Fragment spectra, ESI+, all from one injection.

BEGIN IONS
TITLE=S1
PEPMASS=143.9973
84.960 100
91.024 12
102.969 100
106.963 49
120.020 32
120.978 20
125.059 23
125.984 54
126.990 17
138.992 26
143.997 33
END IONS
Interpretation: Likely inorganic or metal-containing ion. Retention time: 2.2 min.

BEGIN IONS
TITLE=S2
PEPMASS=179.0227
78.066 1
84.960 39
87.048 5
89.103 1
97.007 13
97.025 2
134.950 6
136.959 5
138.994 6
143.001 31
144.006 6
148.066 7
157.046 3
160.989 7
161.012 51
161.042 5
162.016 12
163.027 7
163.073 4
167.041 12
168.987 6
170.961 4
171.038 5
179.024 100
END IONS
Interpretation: Losses from the precursor: H2O to 161.012, 2 H2O to 143.001. Retention time: 2.2 min.

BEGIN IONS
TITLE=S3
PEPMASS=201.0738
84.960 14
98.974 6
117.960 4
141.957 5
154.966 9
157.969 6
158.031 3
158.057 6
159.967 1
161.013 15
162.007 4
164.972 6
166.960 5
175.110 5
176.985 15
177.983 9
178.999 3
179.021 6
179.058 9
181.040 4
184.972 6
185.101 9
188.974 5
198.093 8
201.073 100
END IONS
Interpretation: Likely inorganic or metal-containing ion. A better scan would help confirm this. Retention time: 2.3 min.

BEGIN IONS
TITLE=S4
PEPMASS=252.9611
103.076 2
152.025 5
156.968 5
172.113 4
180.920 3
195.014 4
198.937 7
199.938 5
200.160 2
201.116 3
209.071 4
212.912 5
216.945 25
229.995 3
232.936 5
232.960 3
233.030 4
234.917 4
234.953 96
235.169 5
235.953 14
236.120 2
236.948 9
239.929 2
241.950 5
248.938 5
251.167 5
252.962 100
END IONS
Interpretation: Likely inorganic or metal-containing ion. Retention time: 2.3 min.

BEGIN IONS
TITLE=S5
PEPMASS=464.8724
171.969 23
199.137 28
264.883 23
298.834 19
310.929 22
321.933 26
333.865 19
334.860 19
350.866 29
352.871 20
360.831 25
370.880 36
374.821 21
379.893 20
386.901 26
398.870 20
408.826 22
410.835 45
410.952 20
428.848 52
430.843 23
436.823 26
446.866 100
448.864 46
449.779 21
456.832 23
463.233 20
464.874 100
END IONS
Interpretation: Losses from the precursor: H2O to 446.866, 2 H2O to 428.848. Retention time: 2.5 min.

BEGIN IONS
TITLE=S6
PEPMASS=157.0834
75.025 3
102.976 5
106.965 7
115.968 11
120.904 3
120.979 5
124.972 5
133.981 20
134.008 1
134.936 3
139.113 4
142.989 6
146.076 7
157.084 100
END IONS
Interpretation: Ion formula probably C6H14NaO3+. A better scan would help confirm this. Retention time: 2.6 min.

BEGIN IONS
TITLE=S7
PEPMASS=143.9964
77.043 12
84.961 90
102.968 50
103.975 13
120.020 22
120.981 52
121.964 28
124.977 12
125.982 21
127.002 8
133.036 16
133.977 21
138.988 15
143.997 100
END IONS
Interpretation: Likely inorganic or metal-containing ion. Retention time: 2.8 min.

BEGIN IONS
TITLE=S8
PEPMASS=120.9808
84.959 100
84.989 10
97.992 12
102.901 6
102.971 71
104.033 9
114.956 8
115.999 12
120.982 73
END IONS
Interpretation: Likely inorganic or metal-containing ion. A better scan would help confirm this. Retention time: 2.9 min.

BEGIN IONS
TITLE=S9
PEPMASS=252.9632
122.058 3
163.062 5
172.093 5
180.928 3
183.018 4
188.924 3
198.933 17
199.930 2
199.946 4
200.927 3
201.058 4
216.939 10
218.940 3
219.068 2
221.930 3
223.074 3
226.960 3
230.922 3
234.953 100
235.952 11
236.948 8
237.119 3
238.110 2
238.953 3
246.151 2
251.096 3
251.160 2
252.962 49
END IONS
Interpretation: Likely inorganic or metal-containing ion. Retention time: 2.9 min.

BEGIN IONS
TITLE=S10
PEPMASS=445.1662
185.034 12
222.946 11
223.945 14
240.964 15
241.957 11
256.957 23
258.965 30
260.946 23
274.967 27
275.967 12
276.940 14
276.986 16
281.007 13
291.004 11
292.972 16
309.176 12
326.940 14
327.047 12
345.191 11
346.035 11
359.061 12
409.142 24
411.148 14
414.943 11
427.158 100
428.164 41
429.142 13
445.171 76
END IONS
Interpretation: Losses from the precursor: H2O to 427.158, 2 H2O to 409.142. Retention time: 3.4 min.

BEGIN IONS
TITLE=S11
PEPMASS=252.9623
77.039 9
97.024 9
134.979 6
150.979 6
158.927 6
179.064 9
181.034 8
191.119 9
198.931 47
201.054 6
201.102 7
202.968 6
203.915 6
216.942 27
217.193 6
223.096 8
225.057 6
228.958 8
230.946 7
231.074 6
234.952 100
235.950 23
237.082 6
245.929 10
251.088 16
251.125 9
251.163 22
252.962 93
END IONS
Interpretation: Likely inorganic or metal-containing ion. A better scan would help confirm this. Retention time: 3.5 min.

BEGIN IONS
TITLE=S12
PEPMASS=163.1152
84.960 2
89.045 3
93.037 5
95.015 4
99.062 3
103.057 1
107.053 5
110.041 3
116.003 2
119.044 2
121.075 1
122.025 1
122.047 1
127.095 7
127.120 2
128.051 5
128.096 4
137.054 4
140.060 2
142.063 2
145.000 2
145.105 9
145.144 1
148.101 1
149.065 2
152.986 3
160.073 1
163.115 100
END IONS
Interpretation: Losses from the precursor: H2O to 145.105, C4H8 to 107.053. Ion formula probably C8H19OS+. Retention time: 3.7 min.

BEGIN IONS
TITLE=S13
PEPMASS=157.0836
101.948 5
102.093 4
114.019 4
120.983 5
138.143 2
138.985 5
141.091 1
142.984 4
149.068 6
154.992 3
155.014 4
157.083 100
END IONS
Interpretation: Ion formula probably C6H14NaO3+. A better scan would help confirm this. Retention time: 3.8 min.

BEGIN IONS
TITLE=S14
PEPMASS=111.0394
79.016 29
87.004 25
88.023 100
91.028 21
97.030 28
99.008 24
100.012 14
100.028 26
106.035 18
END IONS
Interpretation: Unknown. Retention time: 4.0 min.

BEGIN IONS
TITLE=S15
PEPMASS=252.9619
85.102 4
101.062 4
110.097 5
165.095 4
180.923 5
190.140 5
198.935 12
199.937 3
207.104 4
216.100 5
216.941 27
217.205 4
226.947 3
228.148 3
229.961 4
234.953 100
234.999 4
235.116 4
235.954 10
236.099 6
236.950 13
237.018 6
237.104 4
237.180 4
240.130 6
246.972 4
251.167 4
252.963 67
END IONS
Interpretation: Likely inorganic or metal-containing ion. Retention time: 4.0 min.

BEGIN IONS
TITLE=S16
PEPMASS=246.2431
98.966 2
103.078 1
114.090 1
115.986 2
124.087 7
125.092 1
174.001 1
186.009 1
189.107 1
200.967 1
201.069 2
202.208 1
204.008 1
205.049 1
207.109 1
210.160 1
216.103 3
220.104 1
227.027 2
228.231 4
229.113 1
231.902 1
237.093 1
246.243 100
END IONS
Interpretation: Losses from the precursor: H2O to 228.231. Ion formula probably C14H32NO2+. Retention time: 4.1 min.

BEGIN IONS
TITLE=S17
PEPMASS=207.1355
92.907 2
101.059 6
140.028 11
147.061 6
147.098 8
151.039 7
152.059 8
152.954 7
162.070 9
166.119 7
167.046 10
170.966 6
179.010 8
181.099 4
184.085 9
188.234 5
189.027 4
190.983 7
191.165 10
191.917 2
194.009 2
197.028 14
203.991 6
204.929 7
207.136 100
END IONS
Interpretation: Ion formula C11H20NaO2+; adduct and structure open. Another ion of the same compound would help confirm this. Retention time: 4.1 min.

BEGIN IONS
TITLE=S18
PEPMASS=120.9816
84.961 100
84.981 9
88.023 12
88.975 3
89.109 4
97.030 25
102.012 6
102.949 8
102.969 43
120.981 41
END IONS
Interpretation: Likely calcium adduct ion: CaCH5O4+. A better scan would help confirm this. Retention time: 4.1 min.

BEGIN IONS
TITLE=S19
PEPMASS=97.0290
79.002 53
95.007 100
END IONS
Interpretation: Ion formula probably C5H5O2+. A better scan would help confirm this. Retention time: 4.1 min.

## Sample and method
MS platform: maXis
Run type: blank
Method: C18 reverse phase, ESI positive, maXis
Data set: Shiseido skin samples
